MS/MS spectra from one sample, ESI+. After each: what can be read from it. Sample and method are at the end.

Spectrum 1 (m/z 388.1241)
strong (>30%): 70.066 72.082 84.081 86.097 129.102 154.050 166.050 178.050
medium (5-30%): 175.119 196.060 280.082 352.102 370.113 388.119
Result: Best ion formula, uncertain: C16H22NO10+. Elutes at 33 s.
Peak formulas, by exact mass: 70.066: C4H8N+; 72.082: C4H10N+; 84.081: C5H10N+; 86.097: C5H12N+; 154.050: C7H8NO3+; 166.050: C8H8NO3+; 178.050: C9H8NO3+; 196.060: C9H10NO4+; 280.082: C13H14NO6+; 370.113: C16H20NO9+

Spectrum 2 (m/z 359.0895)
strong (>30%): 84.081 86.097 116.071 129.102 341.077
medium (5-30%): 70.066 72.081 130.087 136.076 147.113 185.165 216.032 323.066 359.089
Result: Best ion formula, uncertain: C14H19N2O7S+. This scan alone may not settle the call. Elutes at 35 s.
Peak formulas, by exact mass: 70.066: C4H8N+; 72.081: C4H10N+; 84.081: C5H10N+; 86.097: C5H12N+; 116.071: C5H10NO2+; 129.102: C6H13N2O+; 130.087: C6H12NO2+; 136.076: C8H10NO+; 147.113: C6H15N2O2+; 216.032: C8H10NO4S+; 359.089: C14H19N2O7S+ precursor
Structure candidates for C14H18N2O7S [M+H]+, most likely first: NC(Cc1ccc(OS(=O)(=O)O)cc1)C(=O)N1CCCC1C(=O)O (in silico) 0.13; none of these 0.87

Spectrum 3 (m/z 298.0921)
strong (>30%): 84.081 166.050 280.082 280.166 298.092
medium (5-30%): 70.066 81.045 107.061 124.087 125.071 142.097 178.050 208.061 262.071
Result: Best ion formula, uncertain: C13H16NO7+. This ion alone may not settle the call. Elutes at 39 s.
Peak formulas, by exact mass: 70.066: C4H8N+; 84.081: C5H10N+; 166.050: C8H8NO3+; 178.050: C9H8NO3+; 208.061: C10H10NO4+; 262.071: C13H12NO5+; 280.082: C13H14NO6+; 298.092: C13H16NO7+ precursor

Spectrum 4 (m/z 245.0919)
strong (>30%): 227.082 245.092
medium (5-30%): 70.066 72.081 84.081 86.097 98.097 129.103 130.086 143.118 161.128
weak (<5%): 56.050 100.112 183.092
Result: Best ion formula, uncertain: C13H13N2O3+. Elutes at 44 s.

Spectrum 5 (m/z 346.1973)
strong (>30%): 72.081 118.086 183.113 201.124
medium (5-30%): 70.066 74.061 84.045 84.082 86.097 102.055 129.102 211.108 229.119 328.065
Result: Tentatively Glu-Val-Val, CC(C)C(NC(=O)C(NC(=O)C(N)CCC(=O)O)C(C)C)C(=O)O or a related isomer (C15H27N3O6, [M+H]+). Class: Polypeptides. Elutes at 45 s.
Peak formulas, by exact mass: 70.066: C4H8N+; 72.081: C4H10N+; 74.061: C3H8NO+; 84.045: C4H6NO+; 84.082: C5H10N+; 86.097: C5H12N+; 102.055: C4H8NO2+; 118.086: C5H12NO2+; 129.102: C6H13N2O+; 183.113: C9H15N2O2+; 201.124: C9H17N2O3+; 211.108: C10H15N2O3+; 229.119: C10H17N2O4+
Structure candidates for C15H27N3O6 [M+H]+, most likely first: Glu-Val-Val, CC(C)C(NC(=O)C(NC(=O)C(N)CCC(=O)O)C(C)C)C(=O)O 0.59; none of these 0.41

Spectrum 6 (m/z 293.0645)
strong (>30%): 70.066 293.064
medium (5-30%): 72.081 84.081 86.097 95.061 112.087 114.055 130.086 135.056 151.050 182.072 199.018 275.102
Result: Small ions: 130.086 C6H12NO2+, 114.055 C5H8NO2+, 112.087 C5H10N3+, 95.061 C5H7N2+, 86.097 C5H12N+, 84.081 C5H10N+, 72.081 C4H10N+, 70.066 C4H8N+. Commonly read as 86.097 (leucine or isoleucine immonium), 84.081 (lysine or pipecolate immonium), 70.066 (proline immonium), though other structures fit. No formula scored well. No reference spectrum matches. Elutes at 46 s.

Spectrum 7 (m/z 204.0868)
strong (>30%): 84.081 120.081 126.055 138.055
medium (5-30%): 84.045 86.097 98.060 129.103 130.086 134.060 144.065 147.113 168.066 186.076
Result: [M+H-H2O]+ of C8H15NO6; best candidate, uncertain: N-acetylglucosamine, CC(=O)NC1C(O)OC(CO)C(O)C1O. Elutes at 46 s.
Peak formulas, by exact mass: 84.045: C4H6NO+; 84.081: C5H10N+; 86.097: C5H12N+; 98.060: C5H8NO+; 126.055: C6H8NO2+; 130.086: C6H12NO2+; 138.055: C7H8NO2+; 144.065: C6H10NO3+; 168.066: C8H10NO3+; 186.076: C8H12NO4+
Structure candidates, most likely first: N-acetylglucosamine, CC(=O)NC1C(O)OC(CO)C(O)C1O as [M+H-H2O]+ 0.66; CC(=O)NC1C2OCC(O2)C(O)C1O as [M+H]+ 0.11; N-Acetyl-D-Mannosamine, CC(=O)NC(C=O)C(O)C(O)C(O)CO as [M+H-H2O]+ 0.05; 2-Acetamidoglucal, CC(=O)NC1=COC(CO)C(O)C1O as [M+H]+ 0.05; none of these 0.13

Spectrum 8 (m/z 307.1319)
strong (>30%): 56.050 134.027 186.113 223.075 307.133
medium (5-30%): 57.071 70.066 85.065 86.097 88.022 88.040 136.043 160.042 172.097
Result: Likely CCCCC(=O)NC(CCSCC(N)C(=O)O)C(=O)O or a close isomer (C12H22N2O5S, [M+H]+). Class: Carboxylic acids and derivatives. Elutes at 48 s.
Peak formulas, by exact mass: 56.050: C3H6N+; 57.071: C4H9+; 70.066: C4H8N+; 85.065: C5H9O+; 86.097: C5H12N+; 88.022: C3H6NS+; 88.040: C3H6NO2+; 134.027: C4H8NO2S+; 136.043: C4H10NO2S+; 160.042: C6H10NO2S+; 172.097: C8H14NO3+; 186.113: C9H16NO3+; 223.075: C7H15N2O4S+; 307.133: C12H23N2O5S+ precursor
Structure candidates for C12H22N2O5S [M+H]+, most likely first: CCCCC(=O)NC(CCSCC(N)C(=O)O)C(=O)O 0.30; none of these 0.70

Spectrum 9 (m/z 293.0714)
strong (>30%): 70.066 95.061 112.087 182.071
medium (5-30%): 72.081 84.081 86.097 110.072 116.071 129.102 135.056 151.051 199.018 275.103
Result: Small ions: 112.087 C5H10N3+, 110.072 C5H8N3+, 95.061 C5H7N2+, 86.097 C5H12N+, 84.081 C5H10N+, 72.081 C4H10N+, 70.066 C4H8N+. Commonly read as 86.097 (leucine or isoleucine immonium), 84.081 (lysine or pipecolate immonium), 70.066 (proline immonium), though other structures fit. No formula scored well. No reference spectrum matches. Elutes at 52 s.

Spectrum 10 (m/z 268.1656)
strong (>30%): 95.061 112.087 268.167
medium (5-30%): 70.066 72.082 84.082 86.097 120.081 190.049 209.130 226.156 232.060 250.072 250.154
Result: Ion C13H22N3O3+, likely [M+H]+ of C13H21N3O3; structure open. Elutes at 65 s.
Peak formulas, by exact mass: 70.066: C4H8N+; 72.082: C4H10N+; 84.082: C5H10N+; 86.097: C5H12N+; 95.061: C5H7N2+; 112.087: C5H10N3+; 120.081: C8H10N+; 209.130: C11H17N2O2+; 226.156: C11H20N3O2+; 268.167: C13H22N3O3+ precursor
Structure candidates for C13H21N3O3 [M+H]+, most likely first: O=C(O)CCCCCCC(=O)NCCc1cnc[nH]1 (in silico) 0.12; His-C7:0, CCCCCCC(=O)NC(Cc1ncc[nH]1)C(=O)O 0.05; 2-(heptanoylamino)-3-(1H-imidazol-5-yl)propanoic acid, CCCCCCC(=O)NC(Cc1cnc[nH]1)C(=O)O (in silico) 0.04; none of these 0.79

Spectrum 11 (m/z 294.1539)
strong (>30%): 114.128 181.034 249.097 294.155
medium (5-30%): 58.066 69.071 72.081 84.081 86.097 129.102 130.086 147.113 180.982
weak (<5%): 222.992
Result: Neutral losses: C2H7N to 249.097. Small ions: 147.113 C6H15N2O2+, 130.086 C6H12NO2+, 129.102 C6H13N2O+, 114.128 C7H16N+, 86.097 C5H12N+, 84.081 C5H10N+, 72.081 C4H10N+, 69.071 C5H9+. Commonly read as 86.097 (leucine or isoleucine immonium), though other structures fit. No formula scored well. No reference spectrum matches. Elutes at 88 s.

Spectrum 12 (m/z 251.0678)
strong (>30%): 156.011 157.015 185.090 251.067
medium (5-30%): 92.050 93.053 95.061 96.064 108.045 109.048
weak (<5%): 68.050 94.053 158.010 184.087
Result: [M+H]+ of C11H11N3O2S; best candidate, uncertain: Sulfapyridine, Nc1ccc(S(=O)(=O)Nc2ccccn2)cc1. The selected precursor is its M+1 isotope peak. Elutes at 98 s.

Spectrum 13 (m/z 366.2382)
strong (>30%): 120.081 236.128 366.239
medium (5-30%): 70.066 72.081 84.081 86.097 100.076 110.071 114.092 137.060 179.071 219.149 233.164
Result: Ion C19H32N3O4+, likely [M+H]+ of C19H31N3O4; structure open. Elutes at 104 s.
Peak formulas, by exact mass: 70.066: C4H8N+; 72.081: C4H10N+; 84.081: C5H10N+; 86.097: C5H12N+; 100.076: C5H10NO+; 110.071: C5H8N3+; 114.092: C6H12NO+; 120.081: C8H10N+; 137.060: C8H9O2+; 179.071: C10H11O3+; 219.149: C13H19N2O+; 233.164: C14H21N2O+; 236.128: C13H18NO3+; 366.239: C19H32N3O4+ precursor
Structure candidates for C19H31N3O4 [M+H]+, most likely first: COc1cc(CCC(=O)NCCCNCCCCNC(C)=O)ccc1O (in silico) 0.13; COc1cc(CCC(=O)NCCCCNCCCNC(C)=O)ccc1O (in silico) 0.04; none of these 0.83

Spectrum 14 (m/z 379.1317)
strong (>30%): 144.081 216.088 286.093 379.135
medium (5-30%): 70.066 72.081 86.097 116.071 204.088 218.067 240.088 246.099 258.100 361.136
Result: Small ions: 144.081 C10H10N+, 116.071 C5H10NO2+, 86.097 C5H12N+, 72.081 C4H10N+, 70.066 C4H8N+. Commonly read as 86.097 (leucine or isoleucine immonium), 70.066 (proline immonium), though other structures fit. No formula scored well. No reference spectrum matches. Elutes at 109 s.

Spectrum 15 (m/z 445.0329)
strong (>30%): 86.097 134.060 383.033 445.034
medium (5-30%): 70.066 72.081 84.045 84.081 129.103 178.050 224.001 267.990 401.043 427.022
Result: Neutral losses: H2O to 427.022, CO2 to 401.043. Small ions: 129.103 C6H13N2O+, 86.097 C5H12N+, 84.081 C5H10N+, 84.045 C4H6NO+, 72.081 C4H10N+. Commonly read as 86.097 (leucine or isoleucine immonium), 84.081 (lysine or pipecolate immonium), though other structures fit. Ranked ion formulas (unconfirmed): C11H17N4O11S2+ (score 0.09, explains 83%). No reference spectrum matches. Elutes at 118 s.

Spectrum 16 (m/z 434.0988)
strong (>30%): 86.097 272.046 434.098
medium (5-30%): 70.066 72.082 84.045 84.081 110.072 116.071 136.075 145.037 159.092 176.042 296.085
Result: Ion C17H21N3NaO7S+, likely [M+Na]+ of C17H21N3O7S; structure open. This ion alone may not settle the call. Elutes at 118 s.
Peak formulas, by exact mass: 70.066: C4H8N+; 72.082: C4H10N+; 84.045: C4H6NO+; 84.081: C5H10N+; 86.097: C5H12N+; 110.072: C5H8N3+; 116.071: C5H10NO2+; 136.075: C8H10NO+; 145.037: C6H6N2NaO+; 159.092: C10H11N2+; 272.046: C11H11N3NaO2S+; 434.098: C17H21N3NaO7S+ precursor

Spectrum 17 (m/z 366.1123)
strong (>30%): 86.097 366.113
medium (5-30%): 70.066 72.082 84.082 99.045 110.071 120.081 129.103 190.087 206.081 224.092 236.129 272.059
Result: Ranked ion formulas (unconfirmed): C16H20N3O5S+ (score 0.55, explains 94%). If right, neutral C16H19N3O5S, [M+H]+. Under C16H20N3O5S+: fragment formulas: 272.059 C11H14NO5S+, 236.129 C13H18NO3+, 224.092 C11H14NO4+, 206.081 C11H12NO3+, 190.087 C11H12NO2+, 129.103 C6H13N2O+, 120.081 C8H10N+, 110.071 C5H8N3+, 99.045 C5H7O2+, 86.097 C5H12N+, 84.082 C5H10N+, 72.082 C4H10N+, 70.066 C4H8N+. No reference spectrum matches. Elutes at 119 s.

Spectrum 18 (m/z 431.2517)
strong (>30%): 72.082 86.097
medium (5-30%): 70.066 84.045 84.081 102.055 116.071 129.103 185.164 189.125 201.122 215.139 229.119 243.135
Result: Tentatively CCC(C)C(N)C(=O)NC(C)C(=O)NC(C(=O)NC(CCC(=O)O)C(=O)O)C(C)C or a related isomer (C19H34N4O7, [M+H]+). Elutes at 119 s.
Peak formulas, by exact mass: 70.066: C4H8N+; 72.082: C4H10N+; 84.045: C4H6NO+; 84.081: C5H10N+; 86.097: C5H12N+; 102.055: C4H8NO2+; 116.071: C5H10NO2+; 129.103: C6H13N2O+; 185.164: C10H21N2O+; 215.139: C10H19N2O3+; 229.119: C10H17N2O4+; 243.135: C11H19N2O4+

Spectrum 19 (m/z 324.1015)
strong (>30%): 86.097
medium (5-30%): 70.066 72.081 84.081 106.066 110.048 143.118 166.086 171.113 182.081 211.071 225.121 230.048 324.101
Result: Best ion formula, uncertain: C14H18N3O4S+. Elutes at 124 s.
Peak formulas, by exact mass: 70.066: C4H8N+; 72.081: C4H10N+; 84.081: C5H10N+; 86.097: C5H12N+; 106.066: C7H8N+; 166.086: C9H12NO2+; 171.113: C8H15N2O2+; 182.081: C9H12NO3+; 211.071: C9H11N2O4+; 230.048: C9H12NO4S+; 324.101: C14H18N3O4S+ precursor

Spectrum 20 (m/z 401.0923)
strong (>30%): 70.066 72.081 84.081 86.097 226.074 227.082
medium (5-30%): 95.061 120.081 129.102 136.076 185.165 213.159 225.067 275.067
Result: Small ions: 136.076 C8H10NO+, 129.102 C6H13N2O+, 120.081 C8H10N+, 95.061 C5H7N2+, 86.097 C5H12N+, 84.081 C5H10N+, 72.081 C4H10N+, 70.066 C4H8N+. Commonly read as 136.076 (tyrosine immonium), 120.081 (phenylalanine immonium), 86.097 (leucine or isoleucine immonium), though other structures fit. Ranked ion formulas (unconfirmed): C18H17N4O5S+ (score 0.12, explains 88%). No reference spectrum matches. Elutes at 130 s.

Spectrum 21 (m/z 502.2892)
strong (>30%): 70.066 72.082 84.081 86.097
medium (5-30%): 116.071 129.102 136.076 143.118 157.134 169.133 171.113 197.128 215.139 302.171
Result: Best ion formula, uncertain: C22H40N5O8+. Elutes at 131 s.
Peak formulas, by exact mass: 70.066: C4H8N+; 72.082: C4H10N+; 84.081: C5H10N+; 86.097: C5H12N+; 116.071: C5H10NO2+; 129.102: C6H13N2O+; 136.076: C8H10NO+; 143.118: C7H15N2O+; 157.134: C8H17N2O+; 169.133: C9H17N2O+; 171.113: C8H15N2O2+; 197.128: C10H17N2O2+; 215.139: C10H19N2O3+; 302.171: C13H24N3O5+

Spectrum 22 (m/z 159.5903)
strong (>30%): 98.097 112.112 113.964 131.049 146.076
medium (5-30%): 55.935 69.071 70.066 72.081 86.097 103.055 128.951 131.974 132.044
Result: No formula scored well. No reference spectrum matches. Elutes at 131 s.

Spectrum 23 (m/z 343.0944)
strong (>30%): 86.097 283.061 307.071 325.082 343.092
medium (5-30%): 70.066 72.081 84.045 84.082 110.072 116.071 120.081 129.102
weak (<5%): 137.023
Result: Small ions: 129.102 C6H13N2O+, 120.081 C8H10N+, 116.071 C5H10NO2+, 110.072 C5H8N3+, 86.097 C5H12N+, 84.082 C5H10N+, 84.045 C4H6NO+, 72.081 C4H10N+. Commonly read as 86.097 (leucine or isoleucine immonium), 84.082 (lysine or pipecolate immonium), though other structures fit. No formula scored well. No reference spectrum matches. Elutes at 133 s.

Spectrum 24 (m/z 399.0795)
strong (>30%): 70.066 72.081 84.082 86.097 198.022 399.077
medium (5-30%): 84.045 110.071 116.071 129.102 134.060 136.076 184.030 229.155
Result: Small ions: 136.076 C8H10NO+, 129.102 C6H13N2O+, 116.071 C5H10NO2+, 110.071 C5H8N3+, 86.097 C5H12N+, 84.082 C5H10N+, 84.045 C4H6NO+, 72.081 C4H10N+, 70.066 C4H8N+. Commonly read as 110.071 (histidine immonium), 86.097 (leucine or isoleucine immonium), 84.082 (lysine or pipecolate immonium), though other structures fit. Ranked ion formulas (unconfirmed): C23H15N2O3S+ (score 0.37, explains 90%); C15H19N4O5S2+ (score 0.26, explains 95%). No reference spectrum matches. Elutes at 136 s.

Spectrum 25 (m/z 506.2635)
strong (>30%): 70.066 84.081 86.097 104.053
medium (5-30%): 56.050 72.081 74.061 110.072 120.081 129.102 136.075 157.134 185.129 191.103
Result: Small ions: 157.134 C8H17N2O+, 129.102 C6H13N2O+, 120.081 C8H10N+, 110.072 C5H8N3+, 86.097 C5H12N+, 84.081 C5H10N+, 74.061 C3H8NO+, 72.081 C4H10N+, 70.066 C4H8N+. Commonly read as 120.081 (phenylalanine immonium), 110.072 (histidine immonium), 86.097 (leucine or isoleucine immonium), though other structures fit. No formula scored well. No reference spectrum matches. Elutes at 136 s.

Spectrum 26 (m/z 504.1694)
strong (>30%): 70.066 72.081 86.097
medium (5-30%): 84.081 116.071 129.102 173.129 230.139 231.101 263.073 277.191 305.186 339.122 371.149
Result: Small ions: 173.129 C8H17N2O2+, 129.102 C6H13N2O+, 116.071 C5H10NO2+, 86.097 C5H12N+, 84.081 C5H10N+, 72.081 C4H10N+. Commonly read as 86.097 (leucine or isoleucine immonium), 84.081 (lysine or pipecolate immonium), though other structures fit. No formula scored well. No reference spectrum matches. Elutes at 139 s.

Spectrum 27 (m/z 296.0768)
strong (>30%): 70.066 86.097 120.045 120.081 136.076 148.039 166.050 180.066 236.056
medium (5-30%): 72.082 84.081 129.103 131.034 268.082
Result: Ion C13H14NO7+, likely [M+H]+ of C13H13NO7; structure open. Elutes at 140 s.
Peak formulas, by exact mass: 70.066: C4H8N+; 84.081: C5H10N+; 120.045: C7H6NO+; 120.081: C8H10N+; 131.034: C5H7O4+; 136.076: C8H10NO+; 148.039: C8H6NO2+; 166.050: C8H8NO3+; 180.066: C9H10NO3+; 236.056: C11H10NO5+; 268.082: C12H14NO6+

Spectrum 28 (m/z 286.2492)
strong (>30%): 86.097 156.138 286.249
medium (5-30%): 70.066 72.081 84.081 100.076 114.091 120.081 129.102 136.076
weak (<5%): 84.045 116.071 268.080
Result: Ion C15H32N3O2+, likely [M+H]+ of C15H31N3O2; structure open. Elutes at 140 s.
Peak formulas, by exact mass: 70.066: C4H8N+; 72.081: C4H10N+; 84.045: C4H6NO+; 84.081: C5H10N+; 86.097: C5H12N+; 100.076: C5H10NO+; 114.091: C6H12NO+; 116.071: C5H10NO2+; 120.081: C8H10N+; 129.102: C6H13N2O+; 136.076: C8H10NO+; 156.138: C9H18NO+; 286.249: C15H32N3O2+ precursor

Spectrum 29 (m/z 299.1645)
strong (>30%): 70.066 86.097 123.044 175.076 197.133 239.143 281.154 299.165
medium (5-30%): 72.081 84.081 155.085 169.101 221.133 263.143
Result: Neutral losses: H2O to 281.154, 2 H2O to 263.143, C2H4O2 to 239.143. Small ions: 169.101 C13H13+, 155.085 C12H11+, 123.044 C7H7O2+, 86.097 C5H12N+, 84.081 C5H10N+, 72.081 C4H10N+, 70.066 C4H8N+. Commonly read as 86.097 (leucine or isoleucine immonium), 84.081 (lysine or pipecolate immonium), 70.066 (proline immonium), though other structures fit. No formula scored well. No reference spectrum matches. Elutes at 141 s.

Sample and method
Source: Homo sapiens
MS platform: Q Exactive
This injection: clinical group: rheumatoid arthritis; time: visit T2; extract: methanol-water (1:1); method: C18 reverse phase, ESI positive, Q Exactive; treatment: anti-inflammatory diet; material: feces
Dataset: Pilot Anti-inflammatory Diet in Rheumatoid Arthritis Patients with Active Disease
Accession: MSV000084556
